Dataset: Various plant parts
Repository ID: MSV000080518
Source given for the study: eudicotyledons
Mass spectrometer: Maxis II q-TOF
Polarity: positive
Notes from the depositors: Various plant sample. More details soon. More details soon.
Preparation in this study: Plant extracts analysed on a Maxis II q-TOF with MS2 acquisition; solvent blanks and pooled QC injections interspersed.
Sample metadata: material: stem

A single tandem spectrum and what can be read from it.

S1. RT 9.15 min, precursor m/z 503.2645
strong (>30%): 337.177 [C22H25O3+]
medium (5-30%): 197.081 [C10H13O4+] 239.090 [C12H15O5+] 313.163 [C16H25O6+] 338.182 425.289
weak (<5%): 189.086 253.146 314.168 319.167 355.177 [C18H27O7+]
-> The ion is C28H39O8+. Class: Prenol lipids. This scan alone may not settle the call. Estimated probability 0.95.
